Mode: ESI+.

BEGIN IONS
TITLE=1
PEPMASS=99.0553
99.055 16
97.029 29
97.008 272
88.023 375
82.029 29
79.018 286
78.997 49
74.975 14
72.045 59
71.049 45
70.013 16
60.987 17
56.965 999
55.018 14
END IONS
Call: Best ion formula, uncertain: C4H7N2O+. The call may need more than this one scan. Much of the strong signal is not assigned to this ion. The spectrum may be mixed. Elutes at 264 s. CE 40.

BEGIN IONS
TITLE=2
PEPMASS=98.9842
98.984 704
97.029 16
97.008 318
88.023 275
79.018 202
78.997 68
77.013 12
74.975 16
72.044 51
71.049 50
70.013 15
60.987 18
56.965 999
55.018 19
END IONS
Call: No confident match or formula. The spectrum may be mixed. Elutes at 273 s. CE 40.

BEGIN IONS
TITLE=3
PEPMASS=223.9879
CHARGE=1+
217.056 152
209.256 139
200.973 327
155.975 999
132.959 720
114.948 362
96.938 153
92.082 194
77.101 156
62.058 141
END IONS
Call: Likely inorganic or metal-containing ion. (p = 0.65). Elutes at 266 s. CE 40.

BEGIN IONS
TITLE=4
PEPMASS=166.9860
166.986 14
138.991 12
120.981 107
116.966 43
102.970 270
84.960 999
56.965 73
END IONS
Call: Likely inorganic or metal-containing ion. (p = 0.80) The spectrum may be mixed. Elutes at 266 s. CE 40.

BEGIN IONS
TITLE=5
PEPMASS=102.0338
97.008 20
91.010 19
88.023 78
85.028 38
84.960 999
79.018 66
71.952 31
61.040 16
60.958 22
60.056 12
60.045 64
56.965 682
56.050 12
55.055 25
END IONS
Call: Unassigned. Elutes at 261 s. CE 40.

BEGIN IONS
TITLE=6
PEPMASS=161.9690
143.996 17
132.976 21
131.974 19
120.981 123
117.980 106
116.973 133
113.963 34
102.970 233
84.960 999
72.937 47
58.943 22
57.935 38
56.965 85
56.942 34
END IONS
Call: Likely inorganic or metal-containing ion. (p = 0.80) The spectrum may be mixed. Elutes at 271 s. CE 40.

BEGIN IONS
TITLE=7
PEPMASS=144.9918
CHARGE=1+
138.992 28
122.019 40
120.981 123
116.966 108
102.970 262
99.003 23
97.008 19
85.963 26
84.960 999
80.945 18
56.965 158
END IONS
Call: Likely inorganic or metal-containing ion. (p = 0.80) The spectrum may be mixed. Elutes at 266 s. CE 40.

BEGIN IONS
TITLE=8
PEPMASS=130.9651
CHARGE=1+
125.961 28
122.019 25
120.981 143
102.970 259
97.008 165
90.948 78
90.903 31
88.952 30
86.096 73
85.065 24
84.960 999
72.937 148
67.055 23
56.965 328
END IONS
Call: Likely inorganic or metal-containing ion. (p = 0.80). Elutes at 270 s. CE 40.

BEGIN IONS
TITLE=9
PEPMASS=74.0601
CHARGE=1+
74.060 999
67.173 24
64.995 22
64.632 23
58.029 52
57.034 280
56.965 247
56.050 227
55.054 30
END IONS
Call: C3H8NO+; most likely C3H7NO as [M+H]+. No structure assigned. (p = 0.97). Elutes at 266 s. CE 40.
Peak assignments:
  74.060 C3H8NO+ precursor
  58.029 C2H4NO+ (loss of CH4)
  57.034 C3H5O+ (loss of NH3)
  56.050 C3H6N+ (loss of H2O)
Chance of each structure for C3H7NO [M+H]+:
  Aminoacetone, CC(=O)CN, p=0.43
  Propanamide, CCC(N)=O, p=0.04
  3-Aminopropanal, NCCC=O, p=0.03
  none of these, p=0.50

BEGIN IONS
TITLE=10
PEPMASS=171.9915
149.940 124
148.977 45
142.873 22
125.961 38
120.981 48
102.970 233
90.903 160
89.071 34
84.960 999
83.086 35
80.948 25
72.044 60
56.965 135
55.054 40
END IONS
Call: Likely inorganic or metal-containing ion. (p = 0.80). Elutes at 260 s. CE 40.

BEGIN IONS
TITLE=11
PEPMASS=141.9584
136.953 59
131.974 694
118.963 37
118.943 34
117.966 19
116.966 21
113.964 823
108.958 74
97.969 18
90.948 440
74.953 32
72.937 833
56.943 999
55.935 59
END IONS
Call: Likely inorganic or metal-containing ion. (p = 0.80). Elutes at 274 s. CE 40.

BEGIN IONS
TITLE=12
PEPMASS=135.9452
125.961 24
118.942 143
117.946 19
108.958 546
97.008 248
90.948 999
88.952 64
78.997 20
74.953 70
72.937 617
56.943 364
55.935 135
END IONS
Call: Likely inorganic or metal-containing ion. (p = 0.80). Elutes at 265 s. CE 40.

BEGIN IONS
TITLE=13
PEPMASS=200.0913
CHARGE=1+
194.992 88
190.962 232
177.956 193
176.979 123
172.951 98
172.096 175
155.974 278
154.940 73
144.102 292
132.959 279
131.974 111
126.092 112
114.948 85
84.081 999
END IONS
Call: Best ion formula, uncertain: C9H14NO4+. (p = 0.60). Elutes at 266 s. CE 40.
Peak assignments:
  172.096 C8H14NO3+ (loss of CO)
  144.102 C7H14NO2+ (loss of C2O2)
  126.092 C7H12NO+ (loss of C2H2O3)
  84.081 C5H10N+
Chance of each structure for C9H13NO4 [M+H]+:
  1-(2-oxopropanoyl)piperidine-2-carboxylic acid, CC(=O)C(=O)N1CCCCC1C(=O)O, p=0.06
  methyl 1-oxaldehydoylpiperidine-2-carboxylate, COC(=O)C1CCCCN1C(=O)C=O, p=0.04
  none of these, p=0.90

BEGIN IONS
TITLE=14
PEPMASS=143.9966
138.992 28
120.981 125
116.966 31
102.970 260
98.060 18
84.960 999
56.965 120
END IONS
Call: Probably not a sample metabolite as such: calcium adduct ion, CaC4H5N2Na+. (p = 0.80). Elutes at 264 s. CE 40.

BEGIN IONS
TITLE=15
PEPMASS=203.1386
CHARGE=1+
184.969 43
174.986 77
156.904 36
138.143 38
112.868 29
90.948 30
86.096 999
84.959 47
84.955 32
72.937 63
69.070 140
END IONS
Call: Best ion formula, uncertain: C9H19N2O3+. Likely class: Carboxylic acids and derivatives. (p = 0.87). Elutes at 265 s. CE 40.
Peak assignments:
  86.096 C5H12N+
  69.070 C5H9+
Chance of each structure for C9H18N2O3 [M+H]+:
  Leu-ala, CC(C)CC(N)C(=O)NC(C)C(=O)O, p=0.44
  Ala-Ile, CCC(C)C(NC(=O)C(C)N)C(=O)O, p=0.07
  H-ile-ala-oh, CCC(C)C(N)C(=O)NC(C)C(=O)O, p=0.04
  2-[[(2S)-2-aminohexanoyl]amino]propanoic acid, CCCCC(N)C(=O)NC(C)C(=O)O, p=0.03
  Ala-Leu, CC(C)CC(NC(=O)C(C)N)C(=O)O, p=0.03
  none of these, p=0.39

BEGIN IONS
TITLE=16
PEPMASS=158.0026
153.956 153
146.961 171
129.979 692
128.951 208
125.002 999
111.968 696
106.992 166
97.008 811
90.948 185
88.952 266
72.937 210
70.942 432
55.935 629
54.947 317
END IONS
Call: Likely inorganic or metal-containing ion. (p = 0.80). Elutes at 273 s. CE 40.

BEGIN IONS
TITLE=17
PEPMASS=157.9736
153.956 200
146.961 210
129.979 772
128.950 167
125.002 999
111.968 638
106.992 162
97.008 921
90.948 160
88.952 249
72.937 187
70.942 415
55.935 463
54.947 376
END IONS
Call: Likely inorganic or metal-containing ion. (p = 0.80) The spectrum may be mixed. Elutes at 264 s. CE 40.

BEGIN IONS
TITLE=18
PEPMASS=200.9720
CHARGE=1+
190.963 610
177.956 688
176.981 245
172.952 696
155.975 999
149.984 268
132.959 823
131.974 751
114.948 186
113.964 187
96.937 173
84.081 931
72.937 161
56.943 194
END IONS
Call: Likely inorganic or metal-containing ion. (p = 0.80). Elutes at 269 s. CE 40.

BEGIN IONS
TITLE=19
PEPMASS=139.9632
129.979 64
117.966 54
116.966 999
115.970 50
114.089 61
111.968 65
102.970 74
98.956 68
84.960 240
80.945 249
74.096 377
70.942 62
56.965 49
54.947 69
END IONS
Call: Likely inorganic or metal-containing ion. (p = 0.80) The spectrum may be mixed. Elutes at 274 s. CE 40.

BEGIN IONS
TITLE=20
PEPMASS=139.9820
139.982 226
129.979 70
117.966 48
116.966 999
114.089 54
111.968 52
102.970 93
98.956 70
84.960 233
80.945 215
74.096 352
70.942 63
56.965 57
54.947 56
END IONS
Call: Likely inorganic or metal-containing ion. (p = 0.80) The spectrum may be mixed. Elutes at 272 s. CE 40.

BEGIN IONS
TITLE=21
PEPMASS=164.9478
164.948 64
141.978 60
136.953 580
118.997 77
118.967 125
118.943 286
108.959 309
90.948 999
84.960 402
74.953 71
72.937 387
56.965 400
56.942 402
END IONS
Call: Likely inorganic or metal-containing ion. (p = 0.80). Elutes at 274 s. CE 40.

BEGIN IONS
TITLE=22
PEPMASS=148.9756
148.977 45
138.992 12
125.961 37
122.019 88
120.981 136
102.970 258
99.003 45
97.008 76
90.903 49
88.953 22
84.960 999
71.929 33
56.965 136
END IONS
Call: Likely inorganic or metal-containing ion. (p = 0.80). Elutes at 270 s. CE 40.

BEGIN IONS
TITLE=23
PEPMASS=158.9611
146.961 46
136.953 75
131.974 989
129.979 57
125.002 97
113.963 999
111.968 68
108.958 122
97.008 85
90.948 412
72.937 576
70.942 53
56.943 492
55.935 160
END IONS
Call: Likely inorganic or metal-containing ion. (p = 0.80). Elutes at 260 s. CE 40.

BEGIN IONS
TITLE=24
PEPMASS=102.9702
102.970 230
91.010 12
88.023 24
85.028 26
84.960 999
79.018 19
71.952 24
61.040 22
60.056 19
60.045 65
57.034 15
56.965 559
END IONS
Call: Neutral losses: H2O to 84.960, CH2O2 to 56.965. Elutes at 275 s. CE 40.

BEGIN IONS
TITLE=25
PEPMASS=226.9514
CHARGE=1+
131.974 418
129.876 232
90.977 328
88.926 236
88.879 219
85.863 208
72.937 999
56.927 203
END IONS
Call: Likely inorganic or metal-containing ion. (p = 0.65). Elutes at 266 s. CE 40.

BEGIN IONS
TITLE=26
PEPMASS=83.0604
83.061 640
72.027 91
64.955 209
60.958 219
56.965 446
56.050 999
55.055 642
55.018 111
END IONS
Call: [M+H]+ of C4H6N2; best candidate, uncertain: Fomepizole, Cc1cn[nH]c1. The spectrum may be mixed. Elutes at 270 s. CE 40.

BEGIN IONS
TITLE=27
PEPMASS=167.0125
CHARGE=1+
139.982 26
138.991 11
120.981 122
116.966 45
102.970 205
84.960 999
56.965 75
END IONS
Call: Likely inorganic or metal-containing ion. (p = 0.80). Elutes at 273 s. CE 40.

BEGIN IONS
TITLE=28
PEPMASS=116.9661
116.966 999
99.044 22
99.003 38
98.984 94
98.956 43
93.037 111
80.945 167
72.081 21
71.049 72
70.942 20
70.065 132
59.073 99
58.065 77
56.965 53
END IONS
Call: Likely inorganic or metal-containing ion. (p = 0.80). Elutes at 272 s. CE 40.

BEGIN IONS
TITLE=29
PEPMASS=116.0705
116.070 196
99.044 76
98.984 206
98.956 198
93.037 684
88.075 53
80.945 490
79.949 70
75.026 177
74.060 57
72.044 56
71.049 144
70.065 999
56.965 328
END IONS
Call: Best ion formula, uncertain: C5H10NO2+. Much of the strong signal is not assigned to this ion. The spectrum may be mixed. Elutes at 274 s. CE 40.

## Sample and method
Organism: Canis lupus familiaris
Acquired on: Thermo Q Exactive Orbitrap
Material: serum
This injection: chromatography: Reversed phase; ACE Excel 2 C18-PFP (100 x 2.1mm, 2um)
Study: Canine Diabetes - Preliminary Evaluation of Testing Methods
